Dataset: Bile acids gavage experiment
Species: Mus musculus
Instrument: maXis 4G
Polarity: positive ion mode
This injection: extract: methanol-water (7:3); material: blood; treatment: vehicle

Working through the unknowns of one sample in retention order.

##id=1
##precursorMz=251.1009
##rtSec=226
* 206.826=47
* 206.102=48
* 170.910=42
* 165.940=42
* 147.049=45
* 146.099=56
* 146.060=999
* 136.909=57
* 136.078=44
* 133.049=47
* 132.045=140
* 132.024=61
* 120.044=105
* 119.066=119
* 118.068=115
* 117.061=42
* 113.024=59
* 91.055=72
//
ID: Likely 2-acetamido-4-(2-aminophenyl)-4-oxobutanoic acid, CC(=O)NC(CC(=O)c1ccccc1N)C(=O)O (C12H14N2O4, [M+H]+). Likely class: Organooxygen compounds. A better scan would help confirm this. Estimated probability 0.78.
Chance of each structure for C12H14N2O4 [M+H]+: 2-acetamido-4-(2-aminophenyl)-4-oxobutanoic acid, CC(=O)NC(CC(=O)c1ccccc1N)C(=O)O 78%; none of these 22%
Peak assignments: 146.060 C9H8NO+; 132.045 C8H6NO+; 120.044 C7H6NO+; 113.024 C5H5O3+; 91.055 C7H7+

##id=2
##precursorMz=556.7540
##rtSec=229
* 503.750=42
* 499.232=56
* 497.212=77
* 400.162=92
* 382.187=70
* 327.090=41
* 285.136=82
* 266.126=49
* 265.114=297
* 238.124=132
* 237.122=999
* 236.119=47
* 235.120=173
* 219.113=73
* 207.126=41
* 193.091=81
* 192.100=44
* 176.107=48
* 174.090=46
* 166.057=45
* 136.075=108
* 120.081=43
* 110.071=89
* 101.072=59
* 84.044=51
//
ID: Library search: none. No formula scored well. Low-mass fragments fit 101.072 C4H9N2O+, 84.044 C4H6NO+.

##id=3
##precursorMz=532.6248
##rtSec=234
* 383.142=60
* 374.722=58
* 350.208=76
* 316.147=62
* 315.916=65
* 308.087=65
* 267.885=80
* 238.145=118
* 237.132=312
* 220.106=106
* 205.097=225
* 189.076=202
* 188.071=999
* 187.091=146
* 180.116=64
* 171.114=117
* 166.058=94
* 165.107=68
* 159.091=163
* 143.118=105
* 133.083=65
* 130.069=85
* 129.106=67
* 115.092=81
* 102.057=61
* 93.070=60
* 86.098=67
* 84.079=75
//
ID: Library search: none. No formula scored well. Low-mass fragments fit 93.070 C7H9+, 86.098 C5H12N+.

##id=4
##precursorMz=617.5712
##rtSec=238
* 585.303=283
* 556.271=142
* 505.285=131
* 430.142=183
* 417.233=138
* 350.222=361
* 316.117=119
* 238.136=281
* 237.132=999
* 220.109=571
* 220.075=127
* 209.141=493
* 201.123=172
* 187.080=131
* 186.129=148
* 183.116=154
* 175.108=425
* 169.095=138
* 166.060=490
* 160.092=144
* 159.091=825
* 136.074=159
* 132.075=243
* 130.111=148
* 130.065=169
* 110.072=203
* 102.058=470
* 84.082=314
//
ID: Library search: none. No formula scored well. Low-mass fragments fit 130.065 C9H8N+, 84.082 C5H10N+. Commonly read as 130.065 (indole methylene), 84.082 (lysine or pipecolate immonium), though other structures fit.

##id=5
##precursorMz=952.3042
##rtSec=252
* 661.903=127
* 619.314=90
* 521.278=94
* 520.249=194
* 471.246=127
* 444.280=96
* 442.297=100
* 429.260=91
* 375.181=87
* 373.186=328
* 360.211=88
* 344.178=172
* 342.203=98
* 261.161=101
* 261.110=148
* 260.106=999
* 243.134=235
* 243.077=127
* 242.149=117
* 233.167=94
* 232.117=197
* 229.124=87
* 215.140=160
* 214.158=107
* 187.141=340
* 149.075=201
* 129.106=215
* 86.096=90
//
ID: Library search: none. No formula scored well. Low-mass fragments fit 86.096 C5H12N+.

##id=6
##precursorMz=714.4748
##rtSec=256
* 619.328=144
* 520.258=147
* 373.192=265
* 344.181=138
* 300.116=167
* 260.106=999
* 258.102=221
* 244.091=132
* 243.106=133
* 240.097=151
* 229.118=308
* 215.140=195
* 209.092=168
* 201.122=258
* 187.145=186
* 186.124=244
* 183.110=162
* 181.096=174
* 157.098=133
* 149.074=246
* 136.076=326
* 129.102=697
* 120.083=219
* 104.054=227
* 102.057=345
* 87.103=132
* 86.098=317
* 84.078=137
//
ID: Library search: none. No formula scored well. Low-mass fragments fit 86.098 C5H12N+. Commonly read as 86.098 (leucine or isoleucine immonium), though other structures fit.

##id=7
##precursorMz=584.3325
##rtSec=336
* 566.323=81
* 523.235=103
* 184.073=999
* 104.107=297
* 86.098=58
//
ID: A weak lead: LPC 22:6;O, C30H50NO8P, [M+H]+. Estimated probability 0.55.
Peak assignments: 566.323 C30H49NO7P+ (H2O lost); 104.107 C5H14NO+

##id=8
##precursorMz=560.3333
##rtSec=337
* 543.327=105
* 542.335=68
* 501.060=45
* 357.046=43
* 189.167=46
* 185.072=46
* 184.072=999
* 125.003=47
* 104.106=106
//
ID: Probably PC 20:3, C28H50NO8P, as [M+H]+. Estimated probability 0.76.
Peak assignments: 104.106 C5H14NO+
